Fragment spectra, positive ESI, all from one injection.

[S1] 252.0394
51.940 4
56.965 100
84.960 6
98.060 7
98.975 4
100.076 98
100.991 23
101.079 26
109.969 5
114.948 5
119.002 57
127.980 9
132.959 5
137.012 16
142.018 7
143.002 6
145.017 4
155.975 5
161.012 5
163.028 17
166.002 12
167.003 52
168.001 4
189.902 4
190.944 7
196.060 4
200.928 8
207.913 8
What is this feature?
Reads as inorganic or metal-containing ion. A better scan would help confirm this. (p = 0.78). Energy setting: 50.

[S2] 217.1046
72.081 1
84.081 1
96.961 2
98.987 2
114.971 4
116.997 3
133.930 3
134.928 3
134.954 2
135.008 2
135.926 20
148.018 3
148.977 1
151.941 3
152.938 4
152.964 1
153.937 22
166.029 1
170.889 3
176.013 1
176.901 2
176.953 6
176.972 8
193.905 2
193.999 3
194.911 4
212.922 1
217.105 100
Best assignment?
Small ions: 84.081 C5H10N+, 72.081 C4H10N+. Energy setting: 25.

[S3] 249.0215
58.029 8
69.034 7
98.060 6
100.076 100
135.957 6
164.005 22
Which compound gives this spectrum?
Small ions: 69.034 C4H5O+, 58.029 C2H4NO+. Energy setting: 60.

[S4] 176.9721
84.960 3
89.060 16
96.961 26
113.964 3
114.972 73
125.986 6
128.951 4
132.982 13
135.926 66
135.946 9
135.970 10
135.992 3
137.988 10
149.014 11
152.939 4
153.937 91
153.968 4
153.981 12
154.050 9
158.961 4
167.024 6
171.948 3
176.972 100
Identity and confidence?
Reads as inorganic or metal-containing ion. (p = 0.80). Energy setting: 15.

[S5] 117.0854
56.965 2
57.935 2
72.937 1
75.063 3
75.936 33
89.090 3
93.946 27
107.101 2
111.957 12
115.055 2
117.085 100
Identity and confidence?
Mass differences fit CO to 89.090. Energy setting: 25.

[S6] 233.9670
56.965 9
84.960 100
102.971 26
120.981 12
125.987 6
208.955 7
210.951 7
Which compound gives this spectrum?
Reads as inorganic or metal-containing ion. (p = 0.80). Energy setting: 40.

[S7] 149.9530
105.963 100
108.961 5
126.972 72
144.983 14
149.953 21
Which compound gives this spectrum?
Reads as inorganic or metal-containing ion. (p = 0.80). Energy setting: 10.

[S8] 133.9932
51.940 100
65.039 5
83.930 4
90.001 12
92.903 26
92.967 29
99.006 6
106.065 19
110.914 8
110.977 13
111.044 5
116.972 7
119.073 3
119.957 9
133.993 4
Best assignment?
Reads as inorganic or metal-containing ion. (p = 0.80). Energy setting: 30.

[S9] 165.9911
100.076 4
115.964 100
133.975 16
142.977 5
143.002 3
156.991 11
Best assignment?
Reads as inorganic or metal-containing ion. (p = 0.80). Energy setting: 10.

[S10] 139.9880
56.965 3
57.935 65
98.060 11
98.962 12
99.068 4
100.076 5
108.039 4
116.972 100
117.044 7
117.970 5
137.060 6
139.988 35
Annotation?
Reads as inorganic or metal-containing ion. (p = 0.80). Energy setting: 30.

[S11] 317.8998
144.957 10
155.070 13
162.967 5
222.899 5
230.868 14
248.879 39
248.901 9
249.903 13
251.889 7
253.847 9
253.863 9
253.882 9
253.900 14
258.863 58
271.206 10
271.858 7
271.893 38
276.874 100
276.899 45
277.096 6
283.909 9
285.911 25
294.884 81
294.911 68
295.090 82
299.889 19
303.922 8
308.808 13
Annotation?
Reads as inorganic or metal-containing ion. (p = 0.65). Energy setting: 20.

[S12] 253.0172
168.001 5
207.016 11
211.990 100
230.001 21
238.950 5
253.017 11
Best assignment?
Likely calcium adduct ion: CaC5H13N2O5S+. (p = 0.53). Energy setting: 10.

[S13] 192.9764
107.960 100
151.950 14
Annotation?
Reads as inorganic or metal-containing ion. (p = 0.80). Energy setting: 25.

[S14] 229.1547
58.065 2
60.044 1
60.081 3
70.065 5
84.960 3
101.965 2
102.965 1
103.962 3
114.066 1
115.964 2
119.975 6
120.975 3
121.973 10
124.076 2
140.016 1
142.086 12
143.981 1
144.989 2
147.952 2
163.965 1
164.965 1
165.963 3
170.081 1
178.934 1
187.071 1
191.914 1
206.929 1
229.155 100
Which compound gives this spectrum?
Best ion formula, uncertain: C11H21N2O3+. This spectrum alone may not be enough to confirm it. Energy setting: 25.

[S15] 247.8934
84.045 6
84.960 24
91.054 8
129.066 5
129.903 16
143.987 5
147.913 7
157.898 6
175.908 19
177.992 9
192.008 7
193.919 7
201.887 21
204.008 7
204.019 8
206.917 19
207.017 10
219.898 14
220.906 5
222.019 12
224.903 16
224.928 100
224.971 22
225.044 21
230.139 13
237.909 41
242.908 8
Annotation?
Reads as inorganic or metal-containing ion. (p = 0.65). Energy setting: 25.

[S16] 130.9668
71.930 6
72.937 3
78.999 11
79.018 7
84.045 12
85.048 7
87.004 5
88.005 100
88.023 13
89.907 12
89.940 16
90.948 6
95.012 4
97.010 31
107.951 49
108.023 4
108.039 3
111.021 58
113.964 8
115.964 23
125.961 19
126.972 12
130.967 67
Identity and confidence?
Unassigned. Energy setting: 15.

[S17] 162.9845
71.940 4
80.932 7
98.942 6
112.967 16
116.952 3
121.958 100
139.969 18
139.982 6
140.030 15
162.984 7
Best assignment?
Reads as inorganic or metal-containing ion. (p = 0.80). Energy setting: 20.

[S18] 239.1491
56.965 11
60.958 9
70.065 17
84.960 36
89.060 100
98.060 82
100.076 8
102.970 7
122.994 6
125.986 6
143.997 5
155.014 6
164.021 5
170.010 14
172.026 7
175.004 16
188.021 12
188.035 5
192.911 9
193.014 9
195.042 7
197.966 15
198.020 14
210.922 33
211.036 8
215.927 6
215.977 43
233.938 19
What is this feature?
Small ions: 98.060 C5H8NO+, 89.060 C4H9O2+, 70.065 C4H8N+. Possible markers: 89.060 (polyethylene glycol unit), 70.065 (proline immonium). Energy setting: 40.

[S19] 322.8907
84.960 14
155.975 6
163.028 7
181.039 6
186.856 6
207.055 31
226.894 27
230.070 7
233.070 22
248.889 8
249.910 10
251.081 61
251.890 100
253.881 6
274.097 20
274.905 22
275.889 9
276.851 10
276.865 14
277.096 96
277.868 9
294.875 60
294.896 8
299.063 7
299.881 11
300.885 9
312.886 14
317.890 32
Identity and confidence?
Reads as inorganic or metal-containing ion. A better scan would help confirm this. (p = 0.77). Energy setting: 30.

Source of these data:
Species named by the depositors: Homo sapiens
Title: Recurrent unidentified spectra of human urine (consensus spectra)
